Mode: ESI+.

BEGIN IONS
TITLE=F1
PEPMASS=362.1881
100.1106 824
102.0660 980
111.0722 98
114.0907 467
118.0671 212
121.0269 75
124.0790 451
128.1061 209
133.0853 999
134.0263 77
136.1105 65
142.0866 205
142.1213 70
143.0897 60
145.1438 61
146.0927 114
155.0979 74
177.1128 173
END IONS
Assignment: Fragments with one fitting formula: 145.1438 C6H17N4+, 100.1106 C6H14N+. Retention 5.4 min.

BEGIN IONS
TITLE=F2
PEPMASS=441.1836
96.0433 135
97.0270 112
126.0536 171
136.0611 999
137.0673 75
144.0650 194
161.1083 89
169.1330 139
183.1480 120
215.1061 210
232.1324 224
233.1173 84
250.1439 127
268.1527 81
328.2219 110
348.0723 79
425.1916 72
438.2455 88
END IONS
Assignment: Likely formula C20H28N2O9 ([M+H]+, ion C20H29N2O9+). A better scan would help confirm this. Estimated probability 0.71. Retention 5.4 min.
Peak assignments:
- 96.0433 C5H6NO+
- 97.0270 C5H5O2+
- 126.0536 C6H8NO2+
- 136.0611 C4H10NO4+
- 144.0650 C6H10NO3+
- 161.1083 C10H13N2+
- 169.1330 C9H17N2O+
- 183.1480 C10H19N2O+
- 215.1061 C14H15O2+
- 232.1324 C14H18NO2+
- 233.1173 C14H17O3+
- 250.1439 C14H20NO3+
- 268.1527 C14H22NO4+

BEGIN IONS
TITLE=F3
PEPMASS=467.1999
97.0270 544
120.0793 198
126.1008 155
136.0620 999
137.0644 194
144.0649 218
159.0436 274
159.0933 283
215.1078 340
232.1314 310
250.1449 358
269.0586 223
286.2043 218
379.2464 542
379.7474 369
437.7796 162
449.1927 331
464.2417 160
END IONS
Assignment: Best ion formula, uncertain: C22H31N2O9+. Another ion of the same compound would help confirm this. Estimated probability 0.75. Retention 5.4 min.
Peak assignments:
- 97.0270 C5H5O2+
- 120.0793 C8H10N+
- 144.0649 C6H10NO3+
- 159.0436 C10H7O2+
- 215.1078 C14H15O2+
- 232.1314 C14H18NO2+
- 269.0586 C7H13N2O9+
- 449.1927 C22H29N2O8+ loss of H2O

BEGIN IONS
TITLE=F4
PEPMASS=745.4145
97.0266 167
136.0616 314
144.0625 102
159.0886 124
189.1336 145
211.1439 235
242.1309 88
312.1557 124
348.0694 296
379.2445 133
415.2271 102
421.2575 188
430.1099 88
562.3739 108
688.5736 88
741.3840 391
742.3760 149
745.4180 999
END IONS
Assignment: Best ion formula, uncertain: C32H66NaO17+. Another ion of the same compound would help confirm this. Retention 5.5 min.

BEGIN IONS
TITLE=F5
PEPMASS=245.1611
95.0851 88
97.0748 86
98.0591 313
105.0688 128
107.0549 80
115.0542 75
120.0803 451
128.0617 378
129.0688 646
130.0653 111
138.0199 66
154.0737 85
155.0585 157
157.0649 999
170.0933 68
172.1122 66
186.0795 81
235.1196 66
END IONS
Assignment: Candidate ion formulas, none certain: C15H21N2O+ (score 0.31, explains 75%). Retention 5.6 min.

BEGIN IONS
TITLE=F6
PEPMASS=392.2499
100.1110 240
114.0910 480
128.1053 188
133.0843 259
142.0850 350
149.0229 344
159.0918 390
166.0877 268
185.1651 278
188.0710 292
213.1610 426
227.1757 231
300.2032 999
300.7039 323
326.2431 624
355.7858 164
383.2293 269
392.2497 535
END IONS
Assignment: Best ion formula, uncertain: C21H34N3O4+. Estimated probability 0.51. Retention 5.6 min.
Peak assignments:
- 100.1110 C6H14N+
- 114.0910 C6H12NO+
- 128.1053 C7H14NO+
- 142.0850 C7H12NO2+
- 149.0229 C8H5O3+
- 159.0918 C10H11N2+
- 185.1651 C10H21N2O+
- 188.0710 C11H10NO2+
- 300.2032 C18H26N3O+ loss of C3H8O3
- 326.2431 C17H32N3O3+ loss of C4H2O
- 392.2497 precursor

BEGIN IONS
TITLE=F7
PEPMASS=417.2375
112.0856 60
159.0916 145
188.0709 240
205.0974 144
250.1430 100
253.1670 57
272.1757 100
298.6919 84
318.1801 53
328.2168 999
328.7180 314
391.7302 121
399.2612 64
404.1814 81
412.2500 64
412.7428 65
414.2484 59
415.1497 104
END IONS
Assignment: Best ion formula, uncertain: C23H33N2O5+. A better scan would help confirm this. Retention 5.7 min.

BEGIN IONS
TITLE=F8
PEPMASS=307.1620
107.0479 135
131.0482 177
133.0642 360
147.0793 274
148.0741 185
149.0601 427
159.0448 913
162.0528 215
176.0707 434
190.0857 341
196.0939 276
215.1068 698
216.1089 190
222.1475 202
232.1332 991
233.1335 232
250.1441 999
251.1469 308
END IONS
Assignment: Neutral losses: C2H5NO2 to 232.1332. Candidate ion formulas, none certain: C16H23N2O4+ (score 0.30, explains 91%). Retention 5.7 min.

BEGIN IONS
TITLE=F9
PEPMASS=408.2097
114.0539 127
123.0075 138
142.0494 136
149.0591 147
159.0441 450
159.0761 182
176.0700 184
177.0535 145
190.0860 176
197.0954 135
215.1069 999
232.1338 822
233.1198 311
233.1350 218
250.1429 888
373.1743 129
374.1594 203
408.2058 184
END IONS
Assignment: Likely formula C20H29N3O6 ([M+H]+, ion C20H30N3O6+). Class: Carboxylic acids and derivatives. Estimated probability 0.78. Retention 5.7 min.
Peak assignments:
- 114.0539 C5H8NO2+
- 142.0494 C6H8NO3+
- 149.0591 C9H9O2+
- 159.0441 C10H7O2+
- 159.0761 C6H11N2O3+
- 176.0700 C10H10NO2+
- 177.0535 C10H9O3+
- 190.0860 C11H12NO2+
- 197.0954 C14H13O+
- 215.1069 C14H15O2+
- 232.1338 C14H18NO2+
- 250.1429 C14H20NO3+
- 373.1743 C20H25N2O5+ loss of H2O + NH3
- 408.2058 precursor
Ranked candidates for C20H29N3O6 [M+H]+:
- CC(C)CC(NC(=O)CC(O)C(N)CC(N)=O)C1Cc2cccc(O)c2C(=O)O1 (in silico): 11%
- none of these: 89%

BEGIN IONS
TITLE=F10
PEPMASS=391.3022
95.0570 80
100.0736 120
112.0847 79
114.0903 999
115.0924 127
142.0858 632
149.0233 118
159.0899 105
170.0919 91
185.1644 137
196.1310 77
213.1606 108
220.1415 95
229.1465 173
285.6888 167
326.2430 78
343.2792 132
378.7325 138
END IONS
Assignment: No confident match or formula. Retention 5.7 min.

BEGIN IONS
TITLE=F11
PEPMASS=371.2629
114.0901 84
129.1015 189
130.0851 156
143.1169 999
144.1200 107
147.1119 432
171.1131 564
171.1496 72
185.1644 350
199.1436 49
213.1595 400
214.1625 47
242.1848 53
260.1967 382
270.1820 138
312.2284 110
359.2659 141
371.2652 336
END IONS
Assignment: Best ion formula, uncertain: C23H35N2O2+. A better scan would help confirm this. Estimated probability 0.59. Retention 5.8 min.
Peak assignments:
- 114.0901 C6H12NO+
- 129.1015 C6H13N2O+
- 130.0851 C6H12NO2+
- 143.1169 C7H15N2O+
- 147.1119 C6H15N2O2+
- 171.1131 C8H15N2O2+
- 171.1496 C9H19N2O+
- 185.1644 C10H21N2O+
- 199.1436 C10H19N2O2+
- 213.1595 C11H21N2O2+
- 260.1967 C17H26NO+
- 270.1820 C18H24NO+
- 312.2284 C21H30NO+ loss of C2H5NO
- 371.2652 precursor

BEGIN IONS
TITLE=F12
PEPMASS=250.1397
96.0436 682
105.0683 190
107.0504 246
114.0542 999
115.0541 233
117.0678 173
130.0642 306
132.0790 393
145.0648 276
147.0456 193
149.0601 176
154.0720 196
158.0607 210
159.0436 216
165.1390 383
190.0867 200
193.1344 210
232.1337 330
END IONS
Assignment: Best ion formula, uncertain: C14H20NO3+. A better scan would help confirm this. Estimated probability 0.84. Retention 5.8 min.
Peak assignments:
- 96.0436 C5H6NO+
- 105.0683 C8H9+
- 107.0504 C7H7O+
- 114.0542 C5H8NO2+
- 115.0541 C9H7+
- 117.0678 C9H9+
- 130.0642 C9H8N+
- 132.0790 C9H10N+
- 145.0648 C10H9O+
- 149.0601 C9H9O2+
- 190.0867 C11H12NO2+ loss of C3H8O
- 232.1337 C14H18NO2+ loss of H2O

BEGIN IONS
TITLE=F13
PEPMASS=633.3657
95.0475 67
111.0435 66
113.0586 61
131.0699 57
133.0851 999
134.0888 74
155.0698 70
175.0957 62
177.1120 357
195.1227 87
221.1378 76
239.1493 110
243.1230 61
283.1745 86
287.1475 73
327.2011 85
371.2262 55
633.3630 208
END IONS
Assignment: Best ion formula, uncertain: C28H57O15+. A better scan would help confirm this. Estimated probability 0.68. Retention 5.9 min.
Peak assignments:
- 95.0475 C6H7O+
- 111.0435 C6H7O2+
- 113.0586 C6H9O2+
- 131.0699 C6H11O3+
- 133.0851 C6H13O3+
- 155.0698 C8H11O3+
- 175.0957 C8H15O4+
- 177.1120 C8H17O4+
- 195.1227 C8H19O5+
- 221.1378 C10H21O5+
- 239.1493 C10H23O6+
- 243.1230 C12H19O5+
- 283.1745 C12H27O7+
- 287.1475 C14H23O6+
- 327.2011 C14H31O8+
- 371.2262 C16H35O9+
- 633.3630 precursor
Ranked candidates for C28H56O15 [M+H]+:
- COC(=O)CCOCCOCCOCCOCCOCCOCCOCCOCCOCCOCCOCCOCCO: 27%
- CC(=O)OCCOCCOCCOCCOCCOCCOCCOCCOCCOCCOCCOCCOCCO: 7%
- none of these: 66%

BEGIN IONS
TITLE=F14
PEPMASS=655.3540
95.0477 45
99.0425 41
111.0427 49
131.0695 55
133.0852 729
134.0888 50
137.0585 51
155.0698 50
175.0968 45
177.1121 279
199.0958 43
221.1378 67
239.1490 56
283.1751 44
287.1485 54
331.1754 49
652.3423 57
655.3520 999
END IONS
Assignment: Best ion formula, uncertain: C30H55O15+. A better scan would help confirm this. Estimated probability 0.72. Retention 5.9 min.
Peak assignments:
- 95.0477 C6H7O+
- 99.0425 C5H7O2+
- 111.0427 C6H7O2+
- 131.0695 C6H11O3+
- 133.0852 C6H13O3+
- 137.0585 C8H9O2+
- 155.0698 C8H11O3+
- 175.0968 C8H15O4+
- 177.1121 C8H17O4+
- 199.0958 C10H15O4+
- 221.1378 C10H21O5+
- 239.1490 C10H23O6+
- 283.1751 C12H27O7+
- 287.1485 C14H23O6+
- 331.1754 C16H27O7+
- 655.3520 precursor

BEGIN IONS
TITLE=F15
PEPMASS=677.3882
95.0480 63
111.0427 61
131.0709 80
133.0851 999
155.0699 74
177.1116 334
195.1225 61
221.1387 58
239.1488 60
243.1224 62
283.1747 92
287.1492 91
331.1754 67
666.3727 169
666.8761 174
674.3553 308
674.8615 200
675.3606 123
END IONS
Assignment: Candidate ion formulas, none certain: C37H57O11+ (score 0.12, explains 77%). Retention 5.9 min.

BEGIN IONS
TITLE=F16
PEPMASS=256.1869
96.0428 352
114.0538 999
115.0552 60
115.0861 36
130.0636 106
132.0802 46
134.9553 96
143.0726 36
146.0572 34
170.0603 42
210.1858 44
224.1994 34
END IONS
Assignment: Candidate ion formulas, none certain: C14H26NO3+ (score 0.32, explains 63%). Retention 5.9 min.

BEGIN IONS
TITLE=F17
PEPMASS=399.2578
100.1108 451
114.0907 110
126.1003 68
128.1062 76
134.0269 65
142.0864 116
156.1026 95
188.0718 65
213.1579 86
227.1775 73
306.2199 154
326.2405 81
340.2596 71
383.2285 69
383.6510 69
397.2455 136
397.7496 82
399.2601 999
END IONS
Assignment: Fragments with one fitting formula: 156.1026 C8H14NO2+, 100.1108 C6H14N+. Retention 5.9 min.

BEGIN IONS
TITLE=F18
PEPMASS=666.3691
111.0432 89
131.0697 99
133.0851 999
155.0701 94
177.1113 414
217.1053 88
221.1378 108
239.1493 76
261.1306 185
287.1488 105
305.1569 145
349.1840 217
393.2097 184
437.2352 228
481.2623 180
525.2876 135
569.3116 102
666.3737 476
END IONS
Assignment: Candidate ion formulas, none certain: C31H56NO14+ (score 0.12, explains 100%). Retention 5.9 min.

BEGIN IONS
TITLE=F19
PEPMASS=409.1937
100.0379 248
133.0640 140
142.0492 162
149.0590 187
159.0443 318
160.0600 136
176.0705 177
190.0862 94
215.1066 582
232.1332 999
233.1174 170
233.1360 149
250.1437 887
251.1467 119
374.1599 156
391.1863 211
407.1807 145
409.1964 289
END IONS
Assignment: Likely formula C20H28N2O7 ([M+H]+, ion C20H29N2O7+). Estimated probability 0.84. Retention 5.9 min.
Peak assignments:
- 100.0379 C4H6NO2+
- 133.0640 C9H9O+
- 142.0492 C6H8NO3+
- 149.0590 C9H9O2+
- 159.0443 C10H7O2+
- 160.0600 C6H10NO4+
- 176.0705 C10H10NO2+
- 190.0862 C11H12NO2+
- 215.1066 C14H15O2+
- 232.1332 C14H18NO2+
- 233.1174 C14H17O3+
- 250.1437 C14H20NO3+
- 374.1599 C20H24NO6+ loss of H2O + NH3
- 391.1863 C20H27N2O6+ loss of H2O
- 409.1964 precursor
Ranked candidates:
- Bacillcoumacin B, CC(=O)NCC(O)C(O)C(=O)NC(CC(C)C)C1Cc2cccc(O)c2C(=O)O1 as [M+H]+: 6%
- Bacillcoumacin D, CC(C)CC(NC(=O)C(O)C1CCC(=O)O1)C1Cc2cccc(O)c2C(=O)O1 as [M+NH4]+: 4%
- none of these: 90%

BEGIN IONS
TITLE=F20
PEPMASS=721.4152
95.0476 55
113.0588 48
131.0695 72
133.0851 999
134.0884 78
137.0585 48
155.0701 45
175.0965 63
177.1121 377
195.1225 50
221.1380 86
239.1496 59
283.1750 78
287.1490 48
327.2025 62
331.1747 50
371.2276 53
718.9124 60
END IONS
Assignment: Candidate ion formulas, none certain: C39H61O12+ (score 0.12, explains 91%). Retention 6.0 min.

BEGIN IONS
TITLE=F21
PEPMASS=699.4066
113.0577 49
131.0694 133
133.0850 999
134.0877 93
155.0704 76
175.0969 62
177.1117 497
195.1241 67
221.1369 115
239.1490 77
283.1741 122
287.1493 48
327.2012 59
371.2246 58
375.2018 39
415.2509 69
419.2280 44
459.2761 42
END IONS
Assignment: Candidate ion formulas, none certain: C40H59O10+ (score 0.30, explains 91%). Retention 6.1 min.

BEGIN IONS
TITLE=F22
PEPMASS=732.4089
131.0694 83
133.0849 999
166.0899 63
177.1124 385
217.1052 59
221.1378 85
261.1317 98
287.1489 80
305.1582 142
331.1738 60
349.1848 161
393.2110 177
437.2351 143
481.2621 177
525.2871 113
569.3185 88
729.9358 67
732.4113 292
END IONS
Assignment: Candidate ion formulas, none certain: C36H62NO14+ (score 0.11, explains 93%); C43H58NO9+ (score 0.11, explains 93%). Retention 6.1 min.

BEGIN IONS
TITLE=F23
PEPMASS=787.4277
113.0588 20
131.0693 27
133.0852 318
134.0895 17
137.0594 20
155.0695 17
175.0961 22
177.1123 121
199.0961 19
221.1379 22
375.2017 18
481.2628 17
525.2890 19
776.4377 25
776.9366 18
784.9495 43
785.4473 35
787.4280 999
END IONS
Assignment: Best ion formula, uncertain: C36H67O18+. Estimated probability 0.77. Retention 6.2 min.
Peak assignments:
- 113.0588 C6H9O2+
- 131.0693 C6H11O3+
- 133.0852 C6H13O3+
- 137.0594 C8H9O2+
- 155.0695 C8H11O3+
- 175.0961 C8H15O4+
- 177.1123 C8H17O4+
- 199.0961 C10H15O4+
- 221.1379 C10H21O5+
- 375.2017 C18H31O8+
- 481.2628 C22H41O11+
- 525.2890 C24H45O12+
- 787.4280 precursor

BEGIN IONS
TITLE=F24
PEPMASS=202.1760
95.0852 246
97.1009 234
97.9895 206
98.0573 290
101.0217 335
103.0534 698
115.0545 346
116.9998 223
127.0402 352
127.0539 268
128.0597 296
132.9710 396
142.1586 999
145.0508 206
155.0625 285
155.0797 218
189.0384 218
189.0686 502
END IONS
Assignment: Unassigned. Retention 6.2 min.

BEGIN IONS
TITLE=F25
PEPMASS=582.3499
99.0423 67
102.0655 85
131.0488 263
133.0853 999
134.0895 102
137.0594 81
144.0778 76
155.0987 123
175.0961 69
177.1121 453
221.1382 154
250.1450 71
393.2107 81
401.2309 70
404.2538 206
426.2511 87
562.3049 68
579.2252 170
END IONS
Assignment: Candidate ion formulas, none certain: C31H53NO7P+ (score 0.15, explains 83%). Retention 6.2 min.

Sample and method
Organism or sample type: Photorhabdus or Xenorhabdus
MS platform: impact
Preparation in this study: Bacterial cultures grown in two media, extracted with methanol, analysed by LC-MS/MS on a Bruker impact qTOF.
Extract: methanol
Material: bacterial culture extract
Method: Bruker impact qTOF LC-MS/MS
Dataset: PhotoXeno Thai screen
